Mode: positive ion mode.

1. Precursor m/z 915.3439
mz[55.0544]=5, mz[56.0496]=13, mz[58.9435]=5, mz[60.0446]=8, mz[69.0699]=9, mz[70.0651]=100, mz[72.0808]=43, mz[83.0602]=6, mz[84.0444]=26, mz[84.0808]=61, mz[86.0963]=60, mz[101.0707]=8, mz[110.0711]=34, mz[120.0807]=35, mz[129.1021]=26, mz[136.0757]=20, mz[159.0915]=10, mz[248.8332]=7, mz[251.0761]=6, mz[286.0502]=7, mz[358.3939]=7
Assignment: Fragments with one fitting formula: 159.0915 C10H11N2+, 136.0757 C8H10NO+, 129.1021 C6H13N2O+, 120.0807 C8H10N+, 110.0711 C5H8N3+, 101.0707 C4H9N2O+, 86.0963 C5H12N+, 84.0808 C5H10N+, 84.0444 C4H6NO+, 83.0602 C4H7N2+, 72.0808 C4H10N+, 70.0651 C4H8N+, 69.0699 C5H9+, 60.0446 C2H6NO+, 56.0496 C3H6N+, 55.0544 C4H7+. Possible markers: 136.0757 (tyrosine immonium), 120.0807 (phenylalanine immonium), 110.0711 (histidine immonium). tR 300 s.

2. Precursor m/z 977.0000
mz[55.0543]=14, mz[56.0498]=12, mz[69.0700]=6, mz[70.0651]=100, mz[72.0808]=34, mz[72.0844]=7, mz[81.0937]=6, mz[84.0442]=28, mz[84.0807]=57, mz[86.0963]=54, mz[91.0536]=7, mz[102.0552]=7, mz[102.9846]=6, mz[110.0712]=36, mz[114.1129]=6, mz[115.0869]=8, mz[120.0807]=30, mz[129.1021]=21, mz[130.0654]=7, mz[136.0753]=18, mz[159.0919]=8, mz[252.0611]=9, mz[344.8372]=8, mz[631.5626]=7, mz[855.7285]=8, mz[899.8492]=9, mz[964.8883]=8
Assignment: Fragments with one fitting formula: 159.0919 C10H11N2+, 136.0753 C8H10NO+, 130.0654 C9H8N+, 129.1021 C6H13N2O+, 120.0807 C8H10N+, 115.0869 C5H11N2O+, 110.0712 C5H8N3+, 102.0552 C4H8NO2+, 91.0536 C7H7+, 86.0963 C5H12N+, 84.0807 C5H10N+, 84.0442 C4H6NO+, 72.0808 C4H10N+, 70.0651 C4H8N+, 69.0700 C5H9+, 56.0498 C3H6N+, 55.0543 C4H7+. Possible markers: 136.0753 (tyrosine immonium), 120.0807 (phenylalanine immonium), 110.0712 (histidine immonium). tR 303 s.

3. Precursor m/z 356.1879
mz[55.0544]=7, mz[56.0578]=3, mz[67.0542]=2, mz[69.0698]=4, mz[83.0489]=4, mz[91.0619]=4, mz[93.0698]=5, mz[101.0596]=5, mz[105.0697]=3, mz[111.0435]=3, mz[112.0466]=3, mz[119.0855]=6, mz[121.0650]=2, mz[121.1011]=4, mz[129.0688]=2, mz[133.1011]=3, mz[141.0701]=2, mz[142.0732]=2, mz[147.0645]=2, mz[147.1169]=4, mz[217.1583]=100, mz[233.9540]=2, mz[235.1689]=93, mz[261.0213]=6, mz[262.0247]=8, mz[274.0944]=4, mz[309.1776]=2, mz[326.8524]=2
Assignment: Tentative composition C18H30NO4S+. tR 308 s.
Annotated peaks: 55.0544 C4H7+; 69.0698 C5H9+; 93.0698 C7H9+; 101.0596 C5H9O2+; 119.0855 C9H11+; 121.1011 C9H13+; 147.1169 C11H15+; 217.1583 C15H21O+; 235.1689 C15H23O2+

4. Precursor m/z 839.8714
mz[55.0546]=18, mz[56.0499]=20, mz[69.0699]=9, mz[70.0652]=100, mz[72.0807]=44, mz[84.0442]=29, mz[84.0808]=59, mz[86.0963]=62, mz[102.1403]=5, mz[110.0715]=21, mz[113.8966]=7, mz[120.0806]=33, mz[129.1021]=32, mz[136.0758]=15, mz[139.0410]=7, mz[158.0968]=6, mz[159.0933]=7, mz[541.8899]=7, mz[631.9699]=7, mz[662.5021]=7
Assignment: Fragments with one fitting formula: 158.0968 C11H12N+, 136.0758 C8H10NO+, 129.1021 C6H13N2O+, 120.0806 C8H10N+, 86.0963 C5H12N+, 84.0808 C5H10N+, 84.0442 C4H6NO+, 72.0807 C4H10N+, 70.0652 C4H8N+, 69.0699 C5H9+, 56.0499 C3H6N+, 55.0546 C4H7+. Possible markers: 136.0758 (tyrosine immonium), 120.0806 (phenylalanine immonium), 86.0963 (leucine or isoleucine immonium). tR 297 s.

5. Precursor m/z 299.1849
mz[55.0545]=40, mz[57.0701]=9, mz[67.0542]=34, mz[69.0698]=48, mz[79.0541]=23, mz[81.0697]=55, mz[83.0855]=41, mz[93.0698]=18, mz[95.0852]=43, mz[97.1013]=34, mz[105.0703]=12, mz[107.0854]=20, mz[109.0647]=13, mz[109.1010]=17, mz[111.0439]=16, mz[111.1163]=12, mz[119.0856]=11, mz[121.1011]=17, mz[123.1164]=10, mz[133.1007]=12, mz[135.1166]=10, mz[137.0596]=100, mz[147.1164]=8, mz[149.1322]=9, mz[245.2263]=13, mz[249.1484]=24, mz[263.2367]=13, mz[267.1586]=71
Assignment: Ion C16H27O5+, likely [M+H]+ of C16H26O5; structure open. tR 373 s.
Annotated peaks: 55.0545 C4H7+; 57.0701 C4H9+; 67.0542 C5H7+; 69.0698 C5H9+; 79.0541 C6H7+; 81.0697 C6H9+; 83.0855 C6H11+; 93.0698 C7H9+; 95.0852 C7H11+; 97.1013 C7H13+; 105.0703 C8H9+; 107.0854 C8H11+; 109.0647 C7H9O+; 109.1010 C8H13+; 111.0439 C6H7O2+; 111.1163 C8H15+; 119.0856 C9H11+; 121.1011 C9H13+; 123.1164 C9H15+; 133.1007 C10H13+; 135.1166 C10H15+; 137.0596 C8H9O2+; 147.1164 C11H15+; 149.1322 C11H17+; 249.1484 C15H21O3+ (CH6O2 lost); 267.1586 C15H23O4+ (CH4O lost)

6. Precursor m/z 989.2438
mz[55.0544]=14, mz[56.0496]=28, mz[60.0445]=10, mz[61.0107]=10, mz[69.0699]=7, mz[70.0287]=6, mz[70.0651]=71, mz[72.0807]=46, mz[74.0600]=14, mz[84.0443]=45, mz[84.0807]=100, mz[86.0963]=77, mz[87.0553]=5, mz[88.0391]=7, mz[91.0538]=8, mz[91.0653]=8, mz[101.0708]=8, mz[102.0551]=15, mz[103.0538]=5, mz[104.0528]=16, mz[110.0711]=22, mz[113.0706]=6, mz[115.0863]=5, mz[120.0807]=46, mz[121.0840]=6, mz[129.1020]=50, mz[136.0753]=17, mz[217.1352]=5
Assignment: Fragments with one fitting formula: 136.0753 C8H10NO+, 129.1020 C6H13N2O+, 120.0807 C8H10N+, 113.0706 C5H9N2O+, 110.0711 C5H8N3+, 102.0551 C4H8NO2+, 101.0708 C4H9N2O+, 91.0538 C7H7+, 88.0391 C3H6NO2+, 87.0553 C3H7N2O+, 86.0963 C5H12N+, 84.0807 C5H10N+, 84.0443 C4H6NO+, 74.0600 C3H8NO+, 72.0807 C4H10N+, 70.0651 C4H8N+, 70.0287 C3H4NO+, 69.0699 C5H9+, 60.0445 C2H6NO+, 56.0496 C3H6N+, 55.0544 C4H7+. Possible markers: 136.0753 (tyrosine immonium), 120.0807 (phenylalanine immonium), 110.0711 (histidine immonium). tR 319 s.

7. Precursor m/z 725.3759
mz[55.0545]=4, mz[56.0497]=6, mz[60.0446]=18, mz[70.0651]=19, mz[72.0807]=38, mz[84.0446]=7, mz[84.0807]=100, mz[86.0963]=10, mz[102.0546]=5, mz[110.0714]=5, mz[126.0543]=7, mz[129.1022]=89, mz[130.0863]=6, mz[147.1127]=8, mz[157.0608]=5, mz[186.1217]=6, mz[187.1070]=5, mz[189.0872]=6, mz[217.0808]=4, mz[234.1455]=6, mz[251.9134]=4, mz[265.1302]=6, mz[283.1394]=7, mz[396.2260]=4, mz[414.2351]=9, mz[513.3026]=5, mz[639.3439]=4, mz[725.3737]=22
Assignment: Fragments with one fitting formula: 147.1127 C6H15N2O2+, 130.0863 C6H12NO2+, 129.1022 C6H13N2O+, 102.0546 C4H8NO2+, 86.0963 C5H12N+, 84.0807 C5H10N+, 84.0446 C4H6NO+, 72.0807 C4H10N+, 70.0651 C4H8N+, 60.0446 C2H6NO+, 56.0497 C3H6N+. Possible markers: 84.0807 (lysine or pipecolate immonium), 70.0651 (proline immonium). tR 205 s.

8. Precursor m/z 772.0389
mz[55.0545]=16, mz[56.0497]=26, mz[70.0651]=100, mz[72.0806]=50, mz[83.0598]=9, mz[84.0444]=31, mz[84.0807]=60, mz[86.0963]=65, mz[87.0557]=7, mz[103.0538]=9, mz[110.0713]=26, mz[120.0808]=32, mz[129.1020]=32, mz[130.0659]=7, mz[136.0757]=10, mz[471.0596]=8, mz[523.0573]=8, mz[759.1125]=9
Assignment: Fragments with one fitting formula: 136.0757 C8H10NO+, 129.1020 C6H13N2O+, 120.0808 C8H10N+, 110.0713 C5H8N3+, 103.0538 C8H7+, 87.0557 C3H7N2O+, 86.0963 C5H12N+, 84.0807 C5H10N+, 84.0444 C4H6NO+, 83.0598 C4H7N2+, 72.0806 C4H10N+, 70.0651 C4H8N+, 56.0497 C3H6N+, 55.0545 C4H7+. Possible markers: 120.0808 (phenylalanine immonium), 110.0713 (histidine immonium), 86.0963 (leucine or isoleucine immonium). tR 298 s.

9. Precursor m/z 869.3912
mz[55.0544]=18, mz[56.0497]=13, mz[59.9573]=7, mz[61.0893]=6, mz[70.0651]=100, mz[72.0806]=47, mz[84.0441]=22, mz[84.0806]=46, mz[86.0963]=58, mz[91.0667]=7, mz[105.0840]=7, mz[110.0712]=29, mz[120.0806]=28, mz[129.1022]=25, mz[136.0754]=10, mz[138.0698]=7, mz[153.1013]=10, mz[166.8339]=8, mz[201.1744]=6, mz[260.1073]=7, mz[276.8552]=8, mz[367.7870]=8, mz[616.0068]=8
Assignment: Fragments with one fitting formula: 136.0754 C8H10NO+, 129.1022 C6H13N2O+, 120.0806 C8H10N+, 110.0712 C5H8N3+, 86.0963 C5H12N+, 84.0806 C5H10N+, 84.0441 C4H6NO+, 72.0806 C4H10N+, 70.0651 C4H8N+, 56.0497 C3H6N+, 55.0544 C4H7+. Possible markers: 120.0806 (phenylalanine immonium), 110.0712 (histidine immonium), 86.0963 (leucine or isoleucine immonium). tR 313 s.

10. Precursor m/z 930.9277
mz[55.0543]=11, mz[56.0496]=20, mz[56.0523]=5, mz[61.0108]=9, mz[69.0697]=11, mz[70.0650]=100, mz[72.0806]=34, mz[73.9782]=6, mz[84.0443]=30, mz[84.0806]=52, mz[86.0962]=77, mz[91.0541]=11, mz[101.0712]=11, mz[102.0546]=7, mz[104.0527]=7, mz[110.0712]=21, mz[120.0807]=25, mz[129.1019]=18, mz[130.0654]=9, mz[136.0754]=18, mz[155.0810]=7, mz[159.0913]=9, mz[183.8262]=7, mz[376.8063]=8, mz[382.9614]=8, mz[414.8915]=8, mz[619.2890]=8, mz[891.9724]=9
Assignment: Fragments with one fitting formula: 159.0913 C10H11N2+, 136.0754 C8H10NO+, 130.0654 C9H8N+, 129.1019 C6H13N2O+, 120.0807 C8H10N+, 110.0712 C5H8N3+, 102.0546 C4H8NO2+, 101.0712 C4H9N2O+, 91.0541 C7H7+, 86.0962 C5H12N+, 84.0806 C5H10N+, 84.0443 C4H6NO+, 72.0806 C4H10N+, 70.0650 C4H8N+, 69.0697 C5H9+, 56.0496 C3H6N+, 55.0543 C4H7+. Possible markers: 136.0754 (tyrosine immonium), 120.0807 (phenylalanine immonium), 110.0712 (histidine immonium). tR 305 s.

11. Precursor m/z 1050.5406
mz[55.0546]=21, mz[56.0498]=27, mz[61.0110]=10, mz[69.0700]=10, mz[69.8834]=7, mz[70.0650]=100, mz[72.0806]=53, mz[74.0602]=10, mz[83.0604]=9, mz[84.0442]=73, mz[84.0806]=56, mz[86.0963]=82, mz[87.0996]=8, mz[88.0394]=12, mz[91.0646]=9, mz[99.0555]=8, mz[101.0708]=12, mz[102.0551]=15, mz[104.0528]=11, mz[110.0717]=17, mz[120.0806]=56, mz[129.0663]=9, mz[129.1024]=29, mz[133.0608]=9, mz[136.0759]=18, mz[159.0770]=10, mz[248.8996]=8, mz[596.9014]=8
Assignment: Fragments with one fitting formula: 136.0759 C8H10NO+, 129.1024 C6H13N2O+, 120.0806 C8H10N+, 102.0551 C4H8NO2+, 101.0708 C4H9N2O+, 99.0555 C4H7N2O+, 88.0394 C3H6NO2+, 86.0963 C5H12N+, 84.0806 C5H10N+, 84.0442 C4H6NO+, 83.0604 C4H7N2+, 74.0602 C3H8NO+, 72.0806 C4H10N+, 70.0650 C4H8N+, 69.0700 C5H9+, 56.0498 C3H6N+, 55.0546 C4H7+. Possible markers: 136.0759 (tyrosine immonium), 120.0806 (phenylalanine immonium), 86.0963 (leucine or isoleucine immonium). tR 316 s.

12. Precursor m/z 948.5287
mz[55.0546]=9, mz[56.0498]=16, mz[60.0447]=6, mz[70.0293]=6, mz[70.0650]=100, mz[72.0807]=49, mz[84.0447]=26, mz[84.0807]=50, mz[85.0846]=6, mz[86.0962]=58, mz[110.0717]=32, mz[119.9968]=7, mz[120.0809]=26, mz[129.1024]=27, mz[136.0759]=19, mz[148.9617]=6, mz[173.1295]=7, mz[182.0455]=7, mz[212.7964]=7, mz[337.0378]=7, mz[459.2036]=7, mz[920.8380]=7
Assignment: Fragments with one fitting formula: 136.0759 C8H10NO+, 129.1024 C6H13N2O+, 120.0809 C8H10N+, 86.0962 C5H12N+, 84.0807 C5H10N+, 84.0447 C4H6NO+, 72.0807 C4H10N+, 70.0650 C4H8N+, 70.0293 C3H4NO+, 60.0447 C2H6NO+, 56.0498 C3H6N+, 55.0546 C4H7+. Possible markers: 136.0759 (tyrosine immonium), 120.0809 (phenylalanine immonium), 86.0962 (leucine or isoleucine immonium). tR 299 s.

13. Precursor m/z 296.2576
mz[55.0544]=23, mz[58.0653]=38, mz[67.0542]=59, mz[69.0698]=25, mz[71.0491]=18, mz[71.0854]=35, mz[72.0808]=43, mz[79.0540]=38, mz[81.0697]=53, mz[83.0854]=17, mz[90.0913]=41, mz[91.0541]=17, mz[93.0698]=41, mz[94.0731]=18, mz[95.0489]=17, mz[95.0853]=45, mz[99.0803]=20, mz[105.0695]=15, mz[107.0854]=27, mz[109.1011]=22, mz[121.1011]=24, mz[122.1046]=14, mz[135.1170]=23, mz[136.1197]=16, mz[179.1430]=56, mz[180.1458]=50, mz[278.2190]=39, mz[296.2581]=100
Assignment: Tentative composition C18H34NO2+. tR 447 s.
Annotated peaks: 55.0544 C4H7+; 58.0653 C3H8N+; 67.0542 C5H7+; 69.0698 C5H9+; 71.0491 C4H7O+; 71.0854 C5H11+; 72.0808 C4H10N+; 79.0540 C6H7+; 81.0697 C6H9+; 83.0854 C6H11+; 90.0913 C4H12NO+; 91.0541 C7H7+; 93.0698 C7H9+; 95.0489 C6H7O+; 95.0853 C7H11+; 99.0803 C6H11O+; 105.0695 C8H9+; 107.0854 C8H11+; 109.1011 C8H13+; 121.1011 C9H13+; 135.1170 C10H15+; 179.1430 C12H19O+; 296.2581 precursor

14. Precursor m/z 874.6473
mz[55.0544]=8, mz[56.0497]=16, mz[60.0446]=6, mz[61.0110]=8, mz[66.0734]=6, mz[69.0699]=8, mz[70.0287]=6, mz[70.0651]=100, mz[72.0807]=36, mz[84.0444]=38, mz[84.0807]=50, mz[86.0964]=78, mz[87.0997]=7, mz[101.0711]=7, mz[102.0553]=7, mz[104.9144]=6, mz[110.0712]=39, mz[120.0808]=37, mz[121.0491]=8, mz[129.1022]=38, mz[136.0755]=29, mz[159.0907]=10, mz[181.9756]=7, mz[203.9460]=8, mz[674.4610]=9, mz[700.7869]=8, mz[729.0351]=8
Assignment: Fragments with one fitting formula: 136.0755 C8H10NO+, 129.1022 C6H13N2O+, 120.0808 C8H10N+, 110.0712 C5H8N3+, 102.0553 C4H8NO2+, 101.0711 C4H9N2O+, 86.0964 C5H12N+, 84.0807 C5H10N+, 84.0444 C4H6NO+, 72.0807 C4H10N+, 70.0651 C4H8N+, 70.0287 C3H4NO+, 69.0699 C5H9+, 60.0446 C2H6NO+, 56.0497 C3H6N+, 55.0544 C4H7+. Possible markers: 136.0755 (tyrosine immonium), 120.0808 (phenylalanine immonium), 110.0712 (histidine immonium). tR 304 s.

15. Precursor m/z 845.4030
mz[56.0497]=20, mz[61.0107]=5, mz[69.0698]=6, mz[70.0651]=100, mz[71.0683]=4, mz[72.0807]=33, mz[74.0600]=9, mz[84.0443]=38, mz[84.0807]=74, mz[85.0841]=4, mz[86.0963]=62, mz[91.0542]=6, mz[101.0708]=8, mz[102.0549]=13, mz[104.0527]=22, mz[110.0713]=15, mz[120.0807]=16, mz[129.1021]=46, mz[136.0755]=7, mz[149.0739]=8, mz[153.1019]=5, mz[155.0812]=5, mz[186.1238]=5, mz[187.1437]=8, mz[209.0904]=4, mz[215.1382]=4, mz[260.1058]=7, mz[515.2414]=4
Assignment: Tentative composition C37H58N8NaO13+. Another ion of the same compound would help confirm this. tR 270 s.
Annotated peaks: 56.0497 C3H6N+; 69.0698 C5H9+; 70.0651 C4H8N+; 72.0807 C4H10N+; 74.0600 C3H8NO+; 84.0443 C4H6NO+; 84.0807 C5H10N+; 86.0963 C5H12N+; 91.0542 C7H7+; 101.0708 C4H9N2O+; 102.0549 C4H8NO2+; 110.0713 C5H8N3+; 120.0807 C8H10N+; 129.1021 C6H13N2O+; 136.0755 C8H10NO+; 153.1019 C8H13N2O+; 155.0812 C7H11N2O2+; 186.1238 C8H16N3O2+; 187.1437 C9H19N2O2+; 260.1058 C18H14NO+

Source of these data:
Species: Mus musculus
Mass spectrometer: Q Exactive
Extract: 70% methanol
Material: cecum
Genotype: Baat knockout
Title: BAAT knockout mouse metabolome
MassIVE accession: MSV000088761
